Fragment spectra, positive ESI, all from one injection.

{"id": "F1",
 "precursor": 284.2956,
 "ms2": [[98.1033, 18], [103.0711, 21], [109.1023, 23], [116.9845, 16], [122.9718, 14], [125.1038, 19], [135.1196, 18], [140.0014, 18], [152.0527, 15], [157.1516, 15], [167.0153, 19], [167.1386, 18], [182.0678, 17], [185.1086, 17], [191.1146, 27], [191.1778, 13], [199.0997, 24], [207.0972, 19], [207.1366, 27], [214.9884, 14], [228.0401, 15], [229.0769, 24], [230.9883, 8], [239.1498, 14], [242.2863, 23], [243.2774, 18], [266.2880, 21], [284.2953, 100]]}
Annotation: Tentative composition C18H38NO+. Some main peaks are unassigned, so the spectrum may be mixed. Retention time: 519 s.

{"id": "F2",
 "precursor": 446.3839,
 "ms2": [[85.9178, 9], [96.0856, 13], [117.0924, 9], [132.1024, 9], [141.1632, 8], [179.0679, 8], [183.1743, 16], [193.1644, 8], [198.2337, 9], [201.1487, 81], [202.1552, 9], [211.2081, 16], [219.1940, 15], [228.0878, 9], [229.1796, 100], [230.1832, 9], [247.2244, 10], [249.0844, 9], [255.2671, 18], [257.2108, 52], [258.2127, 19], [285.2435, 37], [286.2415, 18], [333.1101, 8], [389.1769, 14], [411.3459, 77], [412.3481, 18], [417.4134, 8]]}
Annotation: Tentative composition C25H52NO5+. Retention time: 520 s.
Peak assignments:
  m/z 411.3459 C25H47O4+ loss of H2O + NH3
  m/z 257.2108 C15H29O3+
  m/z 255.2671 C17H35O+
  m/z 247.2244 C14H31O3+
  m/z 229.1796 C13H25O3+
  m/z 219.1940 C12H27O3+
  m/z 201.1487 C11H21O3+
  m/z 183.1743 C12H23O+
  m/z 141.1632 C10H21+

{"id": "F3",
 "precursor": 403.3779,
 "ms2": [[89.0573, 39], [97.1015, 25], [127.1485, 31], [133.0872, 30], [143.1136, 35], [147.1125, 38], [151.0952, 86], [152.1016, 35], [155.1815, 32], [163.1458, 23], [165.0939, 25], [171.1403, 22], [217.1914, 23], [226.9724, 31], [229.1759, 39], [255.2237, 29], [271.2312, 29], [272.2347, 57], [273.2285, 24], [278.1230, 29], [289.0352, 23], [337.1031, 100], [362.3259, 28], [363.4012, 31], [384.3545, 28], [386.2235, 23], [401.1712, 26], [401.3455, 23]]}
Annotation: Small ions: 127.1485 C9H19+, 97.1015 C7H13+. Retention time: 525 s.

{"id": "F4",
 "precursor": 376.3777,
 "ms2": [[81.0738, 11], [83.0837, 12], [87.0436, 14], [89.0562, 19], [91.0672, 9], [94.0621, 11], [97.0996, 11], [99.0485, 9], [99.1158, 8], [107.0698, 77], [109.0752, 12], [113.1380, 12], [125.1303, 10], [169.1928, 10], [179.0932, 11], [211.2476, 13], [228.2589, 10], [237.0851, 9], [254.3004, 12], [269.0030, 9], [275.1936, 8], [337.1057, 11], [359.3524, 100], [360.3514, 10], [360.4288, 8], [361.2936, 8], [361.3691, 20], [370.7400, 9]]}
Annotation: C22H50NO3+; most likely C22H46O3 as [M+NH4]+. No structure assigned. This scan alone may not settle the call. Retention time: 526 s.
Structure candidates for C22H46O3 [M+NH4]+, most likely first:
  0.35 2-(2-octadecoxyethoxy)ethanol, CCCCCCCCCCCCCCCCCCOCCOCCO
  0.03 2-[2-(16-methylheptadecoxy)ethoxy]ethanol, CC(C)CCCCCCCCCCCCCCCOCCOCCO
  0.62 none of these
Peak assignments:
  m/z 359.3524 C22H47O3+ loss of NH3
  m/z 107.0698 C4H11O3+
  m/z 99.1158 C7H15+
  m/z 87.0436 C4H7O2+

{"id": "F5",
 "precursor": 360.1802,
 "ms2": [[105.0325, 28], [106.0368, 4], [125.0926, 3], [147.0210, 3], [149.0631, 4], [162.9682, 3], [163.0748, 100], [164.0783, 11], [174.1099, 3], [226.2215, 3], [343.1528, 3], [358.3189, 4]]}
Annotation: Composition C20H26NO5+; not identified further. This scan alone may not settle the call. Retention time: 527 s.
Peak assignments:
  m/z 163.0748 C10H11O2+
  m/z 105.0325 C7H5O+

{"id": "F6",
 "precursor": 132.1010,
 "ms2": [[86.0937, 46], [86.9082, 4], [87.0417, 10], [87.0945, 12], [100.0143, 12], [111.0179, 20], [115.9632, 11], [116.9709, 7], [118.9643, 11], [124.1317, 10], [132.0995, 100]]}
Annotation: Mass differences fit C2H7N to 87.0417. Retention time: 530 s.

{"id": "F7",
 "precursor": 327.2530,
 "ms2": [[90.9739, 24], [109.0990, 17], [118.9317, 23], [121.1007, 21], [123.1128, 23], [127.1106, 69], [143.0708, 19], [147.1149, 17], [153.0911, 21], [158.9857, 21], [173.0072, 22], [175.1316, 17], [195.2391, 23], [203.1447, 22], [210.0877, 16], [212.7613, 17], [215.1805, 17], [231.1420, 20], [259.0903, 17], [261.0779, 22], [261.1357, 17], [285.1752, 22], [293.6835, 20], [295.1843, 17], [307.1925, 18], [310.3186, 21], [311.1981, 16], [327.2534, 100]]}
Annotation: Tentative composition C19H35O4+. Some main peaks are unassigned, so the spectrum may be mixed. Retention time: 541 s.

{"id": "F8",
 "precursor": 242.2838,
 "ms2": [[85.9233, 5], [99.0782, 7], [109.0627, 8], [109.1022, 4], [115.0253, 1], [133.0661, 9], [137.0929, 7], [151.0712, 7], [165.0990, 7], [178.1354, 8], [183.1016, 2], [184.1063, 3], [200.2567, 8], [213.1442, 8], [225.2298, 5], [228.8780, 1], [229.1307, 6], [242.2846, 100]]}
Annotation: Tentative composition C16H36N+. This scan alone may not settle the call. Retention time: 544 s.

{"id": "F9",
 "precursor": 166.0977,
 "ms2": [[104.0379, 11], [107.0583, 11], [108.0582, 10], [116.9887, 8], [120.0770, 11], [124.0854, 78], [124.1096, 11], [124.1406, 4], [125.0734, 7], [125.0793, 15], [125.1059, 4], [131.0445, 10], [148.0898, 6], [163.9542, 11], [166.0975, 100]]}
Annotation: Composition C8H12N3O+; not identified further. This scan alone may not settle the call. Retention time: 547 s.

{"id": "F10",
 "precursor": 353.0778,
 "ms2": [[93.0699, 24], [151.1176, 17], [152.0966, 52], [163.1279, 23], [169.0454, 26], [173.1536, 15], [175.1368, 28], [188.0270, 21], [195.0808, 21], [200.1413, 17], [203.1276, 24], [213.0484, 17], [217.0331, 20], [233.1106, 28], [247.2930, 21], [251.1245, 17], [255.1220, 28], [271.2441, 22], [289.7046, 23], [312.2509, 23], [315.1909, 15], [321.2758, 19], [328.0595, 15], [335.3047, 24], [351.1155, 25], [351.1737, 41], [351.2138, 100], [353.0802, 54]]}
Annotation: Small ions: 93.0699 C7H9+. Retention time: 558 s.

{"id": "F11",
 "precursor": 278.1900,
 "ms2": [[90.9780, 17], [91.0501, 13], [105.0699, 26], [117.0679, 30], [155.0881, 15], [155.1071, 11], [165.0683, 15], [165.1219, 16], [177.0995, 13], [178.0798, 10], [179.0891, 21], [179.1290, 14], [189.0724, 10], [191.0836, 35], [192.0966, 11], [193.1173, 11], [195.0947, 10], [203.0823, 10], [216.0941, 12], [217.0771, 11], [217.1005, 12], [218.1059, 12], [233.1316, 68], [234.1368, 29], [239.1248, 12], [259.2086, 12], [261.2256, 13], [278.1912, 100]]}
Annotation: Composition C20H24N+; not identified further. Some main peaks are unassigned, so the spectrum may be mixed. Retention time: 558 s.

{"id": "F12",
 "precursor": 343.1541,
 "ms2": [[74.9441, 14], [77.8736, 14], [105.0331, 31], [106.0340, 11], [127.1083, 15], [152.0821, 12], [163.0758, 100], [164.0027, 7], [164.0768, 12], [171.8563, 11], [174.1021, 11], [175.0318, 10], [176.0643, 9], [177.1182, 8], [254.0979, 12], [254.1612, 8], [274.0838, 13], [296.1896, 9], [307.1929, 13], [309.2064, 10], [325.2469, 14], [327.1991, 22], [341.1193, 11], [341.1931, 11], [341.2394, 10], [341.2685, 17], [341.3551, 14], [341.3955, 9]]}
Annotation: Composition C20H23O5+; not identified further. Some main peaks are unassigned, so the spectrum may be mixed. Retention time: 566 s.

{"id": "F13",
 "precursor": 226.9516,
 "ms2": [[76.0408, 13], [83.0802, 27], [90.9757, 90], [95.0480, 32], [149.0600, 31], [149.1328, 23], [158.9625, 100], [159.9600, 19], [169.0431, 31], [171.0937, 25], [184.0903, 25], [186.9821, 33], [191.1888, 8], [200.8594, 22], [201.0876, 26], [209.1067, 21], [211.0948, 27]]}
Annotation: Reads as salt cluster ion (C3HO4F3Na3+). This scan alone may not settle the call. Retention time: 594 s.

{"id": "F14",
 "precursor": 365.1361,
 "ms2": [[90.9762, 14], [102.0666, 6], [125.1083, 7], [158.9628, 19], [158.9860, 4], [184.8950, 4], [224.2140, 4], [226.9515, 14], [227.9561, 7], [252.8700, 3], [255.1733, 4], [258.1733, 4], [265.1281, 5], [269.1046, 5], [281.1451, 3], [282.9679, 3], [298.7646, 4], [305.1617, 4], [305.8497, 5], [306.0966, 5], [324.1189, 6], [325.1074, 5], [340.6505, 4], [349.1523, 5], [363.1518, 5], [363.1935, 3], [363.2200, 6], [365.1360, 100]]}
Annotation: Tentative composition C20H22NaO5+. Another ion of the same compound would help confirm this. Retention time: 597 s.

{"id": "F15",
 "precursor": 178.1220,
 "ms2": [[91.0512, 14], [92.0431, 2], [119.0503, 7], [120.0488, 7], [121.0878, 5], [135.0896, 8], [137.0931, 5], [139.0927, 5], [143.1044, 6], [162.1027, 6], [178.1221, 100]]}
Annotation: Composition C11H16NO+; not identified further. This scan alone may not settle the call. Retention time: 597 s.

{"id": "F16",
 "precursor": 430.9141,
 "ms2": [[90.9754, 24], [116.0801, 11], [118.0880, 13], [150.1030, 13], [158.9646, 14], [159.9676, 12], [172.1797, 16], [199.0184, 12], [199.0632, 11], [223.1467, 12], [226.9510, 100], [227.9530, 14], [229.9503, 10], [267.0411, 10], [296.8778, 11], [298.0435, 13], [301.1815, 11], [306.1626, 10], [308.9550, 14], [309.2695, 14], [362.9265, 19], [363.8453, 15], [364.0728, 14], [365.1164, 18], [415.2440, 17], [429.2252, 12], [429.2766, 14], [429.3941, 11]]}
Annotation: Reads as inorganic or metal-containing ion. This scan alone may not settle the call. Retention time: 597 s.

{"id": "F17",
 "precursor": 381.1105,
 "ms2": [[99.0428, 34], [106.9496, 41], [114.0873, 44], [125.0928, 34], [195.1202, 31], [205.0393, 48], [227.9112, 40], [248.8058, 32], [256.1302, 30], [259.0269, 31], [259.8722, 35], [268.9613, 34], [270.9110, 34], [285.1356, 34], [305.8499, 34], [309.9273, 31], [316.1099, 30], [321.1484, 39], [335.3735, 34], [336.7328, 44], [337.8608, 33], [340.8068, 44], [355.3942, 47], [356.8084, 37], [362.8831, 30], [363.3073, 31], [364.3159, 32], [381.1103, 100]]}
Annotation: Tentative composition C20H22KO5+. Another ion of the same compound would help confirm this. Some main peaks are unassigned, so the spectrum may be mixed. Retention time: 598 s.

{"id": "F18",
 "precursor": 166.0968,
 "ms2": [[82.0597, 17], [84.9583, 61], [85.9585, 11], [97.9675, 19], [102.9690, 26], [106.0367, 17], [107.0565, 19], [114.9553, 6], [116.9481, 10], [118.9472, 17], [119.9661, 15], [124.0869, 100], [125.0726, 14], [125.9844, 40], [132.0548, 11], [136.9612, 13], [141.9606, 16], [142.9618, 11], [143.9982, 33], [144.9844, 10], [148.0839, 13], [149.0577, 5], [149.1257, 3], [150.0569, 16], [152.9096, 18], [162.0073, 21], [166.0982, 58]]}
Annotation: Tentative composition C8H12N3O+. This scan alone may not settle the call. Some main peaks are unassigned, so the spectrum may be mixed. Retention time: 599 s.

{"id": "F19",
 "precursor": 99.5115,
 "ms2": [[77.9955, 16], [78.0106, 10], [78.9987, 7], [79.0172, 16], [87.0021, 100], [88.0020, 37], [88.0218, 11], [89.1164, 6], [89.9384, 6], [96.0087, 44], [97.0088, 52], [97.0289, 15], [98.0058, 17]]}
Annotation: No confident match or formula. Retention time: 599 s.

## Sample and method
Species: Homo sapiens
Mass spectrometer: maXis
Preparation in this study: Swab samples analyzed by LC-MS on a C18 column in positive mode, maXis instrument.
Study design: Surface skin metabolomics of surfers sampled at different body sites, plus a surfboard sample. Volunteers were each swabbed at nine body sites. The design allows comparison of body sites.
Material: skin swab, navel
Method: C18 column, positive mode, maXis
Study: Surferbiome London
